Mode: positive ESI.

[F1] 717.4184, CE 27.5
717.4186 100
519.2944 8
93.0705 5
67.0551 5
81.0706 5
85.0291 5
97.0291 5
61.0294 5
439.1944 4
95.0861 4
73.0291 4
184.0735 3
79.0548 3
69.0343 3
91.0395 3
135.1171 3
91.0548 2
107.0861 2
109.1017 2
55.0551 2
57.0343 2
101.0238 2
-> Small ions: 135.1171 C10H15+, 109.1017 C8H13+, 107.0861 C8H11+, 101.0238 C4H5O3+, 97.0291 C5H5O2+, 95.0861 C7H11+, 93.0705 C7H9+, 91.0548 C7H7+, 91.0395 C3H7O3+, 85.0291 C4H5O2+, 79.0548 C6H7+.

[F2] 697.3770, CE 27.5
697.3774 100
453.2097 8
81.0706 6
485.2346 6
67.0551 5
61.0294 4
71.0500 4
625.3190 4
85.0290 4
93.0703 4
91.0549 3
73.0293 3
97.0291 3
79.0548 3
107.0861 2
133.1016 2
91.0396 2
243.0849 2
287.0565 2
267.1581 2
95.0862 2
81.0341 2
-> Best ion formula, uncertain: C34H58NaO13+.
Assigned peaks: m/z 61.0294 C2H5O2+; m/z 67.0551 C5H7+; m/z 71.0500 C4H7O+; m/z 73.0293 C3H5O2+; m/z 79.0548 C6H7+; m/z 81.0341 C5H5O+; m/z 81.0706 C6H9+; m/z 85.0290 C4H5O2+; m/z 91.0396 C3H7O3+; m/z 91.0549 C7H7+; m/z 93.0703 C7H9+; m/z 95.0862 C7H11+; m/z 97.0291 C5H5O2+; m/z 107.0861 C8H11+; m/z 133.1016 C10H13+; m/z 243.0849 C9H16NaO6+; m/z 267.1581 C13H24NaO4+; m/z 287.0565 C15H11O6+; m/z 453.2097 C21H34NaO9+; m/z 625.3190 C30H50NaO12+ loss of C4H8O; m/z 697.3774 C34H58NaO13+ (precursor)

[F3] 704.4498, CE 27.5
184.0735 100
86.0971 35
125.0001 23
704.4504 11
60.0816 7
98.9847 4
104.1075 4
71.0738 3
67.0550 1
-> Tentatively the lipid PC 28:3;O2 (C36H66NO10P, [M+H]+).
Assigned peaks: m/z 60.0816 C3H10N+; m/z 86.0971 C5H12N+; m/z 98.9847 H4O4P+; m/z 125.0001 C2H6O4P+; m/z 184.0735 C5H15NO4P+; m/z 704.4504 C36H67NO10P+ (precursor)

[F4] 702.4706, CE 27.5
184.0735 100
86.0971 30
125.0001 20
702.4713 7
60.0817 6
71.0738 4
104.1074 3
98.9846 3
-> Best ion formula, uncertain: C37H69NO9P+.
Assigned peaks: m/z 60.0817 C3H10N+; m/z 86.0971 C5H12N+; m/z 125.0001 C2H6O4P+; m/z 184.0735 C5H15NO4P+; m/z 702.4713 C37H69NO9P+ (precursor)

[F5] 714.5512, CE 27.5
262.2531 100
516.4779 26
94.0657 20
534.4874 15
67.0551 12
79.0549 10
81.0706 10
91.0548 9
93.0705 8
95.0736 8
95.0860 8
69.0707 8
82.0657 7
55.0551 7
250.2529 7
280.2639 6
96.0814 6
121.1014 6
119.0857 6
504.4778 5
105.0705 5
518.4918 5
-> Tentatively the lipid HexCer 34:2;O3 (C40H75NO9, [M+H]+).
Assigned peaks: m/z 55.0551 C4H7+; m/z 67.0551 C5H7+; m/z 69.0707 C5H9+; m/z 79.0549 C6H7+; m/z 81.0706 C6H9+; m/z 82.0657 C5H8N+; m/z 91.0548 C7H7+; m/z 93.0705 C7H9+; m/z 94.0657 C6H8N+; m/z 95.0860 C7H11+; m/z 96.0814 C6H10N+; m/z 105.0705 C8H9+; m/z 119.0857 C9H11+; m/z 121.1014 C9H13+; m/z 250.2529 C17H32N+; m/z 262.2531 C18H32N+; m/z 280.2639 C18H34NO+; m/z 504.4778 C33H62NO2+; m/z 516.4779 C34H62NO2+; m/z 534.4874 C34H64NO3+

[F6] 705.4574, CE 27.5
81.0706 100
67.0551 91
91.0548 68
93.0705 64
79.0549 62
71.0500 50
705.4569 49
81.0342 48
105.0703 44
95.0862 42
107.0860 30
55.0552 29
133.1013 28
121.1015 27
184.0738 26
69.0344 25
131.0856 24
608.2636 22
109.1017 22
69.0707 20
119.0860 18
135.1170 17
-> Small ions: 135.1170 C10H15+, 133.1013 C10H13+, 131.0856 C10H11+, 121.1015 C9H13+, 119.0860 C9H11+, 109.1017 C8H13+, 107.0860 C8H11+, 105.0703 C8H9+, 95.0862 C7H11+, 93.0705 C7H9+, 91.0548 C7H7+, 81.0342 C5H5O+, 79.0549 C6H7+.

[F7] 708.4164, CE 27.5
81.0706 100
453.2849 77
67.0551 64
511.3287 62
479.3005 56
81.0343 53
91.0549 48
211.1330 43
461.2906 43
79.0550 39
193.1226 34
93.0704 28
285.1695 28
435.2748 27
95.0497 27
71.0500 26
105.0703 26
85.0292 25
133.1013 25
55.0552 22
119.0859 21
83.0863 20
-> Likely formula C34H58O14 ([M+NH4]+, ion C34H62NO14+).
Assigned peaks: m/z 55.0552 C4H7+; m/z 67.0551 C5H7+; m/z 71.0500 C4H7O+; m/z 79.0550 C6H7+; m/z 81.0343 C5H5O+; m/z 81.0706 C6H9+; m/z 83.0863 C6H11+; m/z 85.0292 C4H5O2+; m/z 91.0549 C7H7+; m/z 93.0704 C7H9+; m/z 95.0497 C6H7O+; m/z 105.0703 C8H9+; m/z 119.0859 C9H11+; m/z 133.1013 C10H13+; m/z 193.1226 C12H17O2+; m/z 211.1330 C12H19O3+; m/z 285.1695 C15H25O5+; m/z 453.2849 C25H41O7+; m/z 511.3287 C28H47O8+

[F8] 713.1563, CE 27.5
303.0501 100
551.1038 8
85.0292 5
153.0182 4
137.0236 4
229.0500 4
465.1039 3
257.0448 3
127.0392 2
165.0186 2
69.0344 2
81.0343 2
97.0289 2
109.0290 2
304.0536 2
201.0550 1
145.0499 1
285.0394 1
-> Tentatively O=C(O)CC(=O)OCC1OC(Oc2c(-c3ccc(OC4OC(CO)C(O)C(O)C4O)c(O)c3)oc3cc(O)cc(O)c3c2=O)C(O)C(O)C1O or a related isomer (C30H32O20, [M+H]+).
Chance of each structure for C30H32O20 [M+H]+: O=C(O)CC(=O)OCC1OC(Oc2c(-c3ccc(OC4OC(CO)C(O)C(O)C4O)c(O)c3)oc3cc(O)cc(O)c3c2=O)C(O)C(O)C1O 0.12; not listed 0.88
Assigned peaks: m/z 85.0292 C4H5O2+; m/z 303.0501 C15H11O7+; m/z 551.1038 C24H23O15+

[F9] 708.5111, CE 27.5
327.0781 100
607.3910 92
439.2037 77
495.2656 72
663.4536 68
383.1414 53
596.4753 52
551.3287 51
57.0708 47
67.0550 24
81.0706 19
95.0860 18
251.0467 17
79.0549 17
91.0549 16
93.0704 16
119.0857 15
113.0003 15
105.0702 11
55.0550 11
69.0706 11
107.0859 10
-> Neutral losses: C2H7N to 663.4536. Small ions: 119.0857 C9H11+, 107.0859 C8H11+, 105.0702 C8H9+, 95.0860 C7H11+, 93.0704 C7H9+, 91.0549 C7H7+, 81.0706 C6H9+, 79.0549 C6H7+.

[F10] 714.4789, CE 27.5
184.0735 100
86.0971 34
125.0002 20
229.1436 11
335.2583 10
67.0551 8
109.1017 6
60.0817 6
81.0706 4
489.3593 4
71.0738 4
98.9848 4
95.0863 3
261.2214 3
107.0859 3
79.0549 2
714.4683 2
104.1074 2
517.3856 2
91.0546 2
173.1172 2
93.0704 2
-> Small ions: 109.1017 C8H13+, 86.0971 C5H12N+.

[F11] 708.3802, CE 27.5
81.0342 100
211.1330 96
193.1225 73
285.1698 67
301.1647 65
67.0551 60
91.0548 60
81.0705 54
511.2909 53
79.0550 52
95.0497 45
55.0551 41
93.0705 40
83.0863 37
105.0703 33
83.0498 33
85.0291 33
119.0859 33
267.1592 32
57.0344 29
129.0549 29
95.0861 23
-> Likely formula C33H54O15 ([M+NH4]+, ion C33H58NO15+).
Assigned peaks: m/z 55.0551 C4H7+; m/z 57.0344 C3H5O+; m/z 67.0551 C5H7+; m/z 79.0550 C6H7+; m/z 81.0342 C5H5O+; m/z 81.0705 C6H9+; m/z 83.0498 C5H7O+; m/z 83.0863 C6H11+; m/z 85.0291 C4H5O2+; m/z 91.0548 C7H7+; m/z 93.0705 C7H9+; m/z 95.0497 C6H7O+; m/z 95.0861 C7H11+; m/z 105.0703 C8H9+; m/z 119.0859 C9H11+; m/z 129.0549 C6H9O3+; m/z 193.1225 C12H17O2+; m/z 211.1330 C12H19O3+; m/z 267.1592 C15H23O4+; m/z 285.1698 C15H25O5+; m/z 301.1647 C15H25O6+; m/z 511.2909 C27H43O9+

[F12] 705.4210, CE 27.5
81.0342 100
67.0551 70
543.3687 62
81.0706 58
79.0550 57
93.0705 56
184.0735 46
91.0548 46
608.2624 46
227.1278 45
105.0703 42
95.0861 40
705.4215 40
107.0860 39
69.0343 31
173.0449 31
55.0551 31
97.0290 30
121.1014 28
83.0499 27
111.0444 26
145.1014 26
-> Neutral losses: C6H10O5 to 543.3687. Small ions: 173.0449 C7H9O5+, 145.1014 C11H13+, 121.1014 C9H13+, 111.0444 C6H7O2+, 107.0860 C8H11+, 105.0703 C8H9+, 97.0290 C5H5O2+, 95.0861 C7H11+, 93.0705 C7H9+, 91.0548 C7H7+, 81.0342 C5H5O+.

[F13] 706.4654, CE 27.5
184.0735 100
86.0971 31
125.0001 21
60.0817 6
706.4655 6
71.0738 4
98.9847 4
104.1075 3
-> The ion is C36H69NO10P+.
Assigned peaks: m/z 60.0817 C3H10N+; m/z 86.0971 C5H12N+; m/z 125.0001 C2H6O4P+; m/z 184.0735 C5H15NO4P+; m/z 706.4655 C36H69NO10P+ (precursor)

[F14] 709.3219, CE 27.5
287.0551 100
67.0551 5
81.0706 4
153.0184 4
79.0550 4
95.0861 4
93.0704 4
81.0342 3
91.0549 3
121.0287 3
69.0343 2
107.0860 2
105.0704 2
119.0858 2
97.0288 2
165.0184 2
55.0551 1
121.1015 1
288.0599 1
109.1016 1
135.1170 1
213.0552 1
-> Best ion formula, uncertain: C39H49O12+.
Assigned peaks: m/z 67.0551 C5H7+; m/z 81.0706 C6H9+; m/z 153.0184 C7H5O4+; m/z 287.0551 C15H11O6+

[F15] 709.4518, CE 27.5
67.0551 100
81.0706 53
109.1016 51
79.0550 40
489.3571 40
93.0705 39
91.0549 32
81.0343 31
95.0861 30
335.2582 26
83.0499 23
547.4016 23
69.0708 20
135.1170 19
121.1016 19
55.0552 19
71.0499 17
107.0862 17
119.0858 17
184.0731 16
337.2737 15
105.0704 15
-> Best ion formula, uncertain: C39H65O11+.
Assigned peaks: m/z 55.0552 C4H7+; m/z 67.0551 C5H7+; m/z 69.0708 C5H9+; m/z 71.0499 C4H7O+; m/z 79.0550 C6H7+; m/z 81.0343 C5H5O+; m/z 81.0706 C6H9+; m/z 83.0499 C5H7O+; m/z 91.0549 C7H7+; m/z 93.0705 C7H9+; m/z 95.0861 C7H11+; m/z 105.0704 C8H9+; m/z 107.0862 C8H11+; m/z 109.1016 C8H13+; m/z 119.0858 C9H11+; m/z 121.1016 C9H13+; m/z 135.1170 C10H15+; m/z 184.0731 C9H12O4+•; m/z 335.2582 C21H35O3+; m/z 337.2737 C21H37O3+; m/z 489.3571 C30H49O5+; m/z 547.4016 C33H55O6+

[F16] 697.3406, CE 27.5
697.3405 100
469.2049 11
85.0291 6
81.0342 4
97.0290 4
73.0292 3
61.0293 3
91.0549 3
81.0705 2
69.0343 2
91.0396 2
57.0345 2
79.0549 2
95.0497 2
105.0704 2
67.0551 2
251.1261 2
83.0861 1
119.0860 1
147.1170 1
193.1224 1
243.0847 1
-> Tentatively the lipid MGDG 24:4;O4 (C33H54O14, [M+Na]+).
Assigned peaks: m/z 57.0345 C3H5O+; m/z 61.0293 C2H5O2+; m/z 67.0551 C5H7+; m/z 69.0343 C4H5O+; m/z 73.0292 C3H5O2+; m/z 79.0549 C6H7+; m/z 81.0342 C5H5O+; m/z 81.0705 C6H9+; m/z 83.0861 C6H11+; m/z 85.0291 C4H5O2+; m/z 91.0396 C3H7O3+; m/z 91.0549 C7H7+; m/z 95.0497 C6H7O+; m/z 97.0290 C5H5O2+; m/z 105.0704 C8H9+; m/z 119.0860 C9H11+; m/z 147.1170 C11H15+; m/z 193.1224 C12H17O2+; m/z 243.0847 C9H16NaO6+; m/z 251.1261 C12H20NaO4+; m/z 469.2049 C21H34NaO10+; m/z 697.3405 C33H54NaO14+ (precursor)

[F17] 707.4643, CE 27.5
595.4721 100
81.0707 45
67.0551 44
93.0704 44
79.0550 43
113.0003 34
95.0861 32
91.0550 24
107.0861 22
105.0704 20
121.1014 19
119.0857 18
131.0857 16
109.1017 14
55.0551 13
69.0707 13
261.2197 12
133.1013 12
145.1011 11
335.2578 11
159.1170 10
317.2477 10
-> Small ions: 159.1170 C12H15+, 145.1011 C11H13+, 133.1013 C10H13+, 131.0857 C10H11+, 121.1014 C9H13+, 119.0857 C9H11+, 109.1017 C8H13+, 107.0861 C8H11+, 105.0704 C8H9+, 95.0861 C7H11+, 93.0704 C7H9+, 91.0550 C7H7+.

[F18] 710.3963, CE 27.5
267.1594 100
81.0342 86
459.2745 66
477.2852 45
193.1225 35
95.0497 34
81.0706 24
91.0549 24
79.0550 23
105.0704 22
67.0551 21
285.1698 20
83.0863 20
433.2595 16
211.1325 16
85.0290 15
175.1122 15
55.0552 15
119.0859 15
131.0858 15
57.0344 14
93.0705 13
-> Small ions: 131.0858 C10H11+, 119.0859 C9H11+, 105.0704 C8H9+, 95.0497 C6H7O+, 93.0705 C7H9+, 91.0549 C7H7+, 85.0290 C4H5O2+, 81.0706 C6H9+.

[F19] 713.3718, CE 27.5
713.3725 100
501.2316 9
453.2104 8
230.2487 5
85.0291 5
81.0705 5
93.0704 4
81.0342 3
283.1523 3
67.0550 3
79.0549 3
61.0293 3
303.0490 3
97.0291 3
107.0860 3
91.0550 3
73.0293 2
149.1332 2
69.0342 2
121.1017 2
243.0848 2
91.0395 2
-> Best ion formula, uncertain: C34H58NaO14+.
Assigned peaks: m/z 61.0293 C2H5O2+; m/z 67.0550 C5H7+; m/z 69.0342 C4H5O+; m/z 73.0293 C3H5O2+; m/z 79.0549 C6H7+; m/z 81.0342 C5H5O+; m/z 81.0705 C6H9+; m/z 85.0291 C4H5O2+; m/z 91.0395 C3H7O3+; m/z 91.0550 C7H7+; m/z 93.0704 C7H9+; m/z 97.0291 C5H5O2+; m/z 107.0860 C8H11+; m/z 121.1017 C9H13+; m/z 149.1332 C11H17+; m/z 243.0848 C9H16NaO6+; m/z 283.1523 C13H24NaO5+; m/z 453.2104 C21H34NaO9+; m/z 501.2316 C22H38NaO11+; m/z 713.3725 C34H58NaO14+ (precursor)

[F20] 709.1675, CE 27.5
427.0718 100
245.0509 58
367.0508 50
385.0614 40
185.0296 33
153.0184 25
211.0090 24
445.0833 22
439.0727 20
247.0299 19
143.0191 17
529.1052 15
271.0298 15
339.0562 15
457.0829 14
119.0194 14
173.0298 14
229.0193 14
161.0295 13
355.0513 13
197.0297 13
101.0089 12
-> Neutral losses: C6H12O6 to 529.1052, C12H20O10 to 385.0614. Candidate ion formulas, none certain: C24H37O24+ 0.88. The first would be C24H36O24 as [M+H]+. Under C24H37O24+: fragments: 529.1052 C18H25O18+, 457.0829 C15H21O16+, 445.0833 C14H21O16+, 439.0727 C15H19O15+, 427.0718 C14H19O15+, 385.0614 C12H17O14+, 367.0508 C12H15O13+, 355.0513 C11H15O13+, 339.0562 C11H15O12+, 271.0298 C7H11O11+, 247.0299 C5H11O11+, 245.0509 C6H13O10+, 229.0193 C5H9O10+, 211.0090 C5H7O9+, 197.0297 C5H9O8+, 185.0296 C4H9O8+, 173.0298 C3H9O8+, 153.0184 C7H5O4+, 143.0191 C2H7O7+.

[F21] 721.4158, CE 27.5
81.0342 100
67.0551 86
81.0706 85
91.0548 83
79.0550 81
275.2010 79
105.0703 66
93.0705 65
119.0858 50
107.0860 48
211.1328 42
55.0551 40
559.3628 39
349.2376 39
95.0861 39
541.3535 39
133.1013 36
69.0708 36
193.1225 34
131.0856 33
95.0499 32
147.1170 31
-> Likely formula C39H60O12 ([M+H]+, ion C39H61O12+).
Assigned peaks: m/z 55.0551 C4H7+; m/z 67.0551 C5H7+; m/z 69.0708 C5H9+; m/z 79.0550 C6H7+; m/z 81.0342 C5H5O+; m/z 81.0706 C6H9+; m/z 91.0548 C7H7+; m/z 93.0705 C7H9+; m/z 95.0499 C6H7O+; m/z 95.0861 C7H11+; m/z 105.0703 C8H9+; m/z 107.0860 C8H11+; m/z 119.0858 C9H11+; m/z 131.0856 C10H11+; m/z 133.1013 C10H13+; m/z 147.1170 C11H15+; m/z 193.1225 C12H17O2+; m/z 211.1328 C12H19O3+; m/z 275.2010 C18H27O2+; m/z 349.2376 C21H33O4+; m/z 541.3535 C33H49O6+; m/z 559.3628 C33H51O7+

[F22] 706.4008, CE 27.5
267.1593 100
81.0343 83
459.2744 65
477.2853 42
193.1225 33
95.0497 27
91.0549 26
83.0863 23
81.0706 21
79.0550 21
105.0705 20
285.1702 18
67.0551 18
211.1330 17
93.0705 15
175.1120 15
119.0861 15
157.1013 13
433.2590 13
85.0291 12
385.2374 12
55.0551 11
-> Likely formula C34H56O14 ([M+NH4]+, ion C34H60NO14+).
Assigned peaks: m/z 55.0551 C4H7+; m/z 67.0551 C5H7+; m/z 79.0550 C6H7+; m/z 81.0343 C5H5O+; m/z 81.0706 C6H9+; m/z 83.0863 C6H11+; m/z 85.0291 C4H5O2+; m/z 91.0549 C7H7+; m/z 93.0705 C7H9+; m/z 95.0497 C6H7O+; m/z 105.0705 C8H9+; m/z 119.0861 C9H11+; m/z 157.1013 C12H13+; m/z 175.1120 C12H15O+; m/z 193.1225 C12H17O2+; m/z 211.1330 C12H19O3+; m/z 267.1593 C15H23O4+; m/z 285.1702 C15H25O5+; m/z 385.2374 C24H33O4+

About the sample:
Study organism: Rosa multiflora
Acquired on: Q Exactive
Data set: Reference metabolome of Rosa multiflora, several tissues, redundant spectra removed
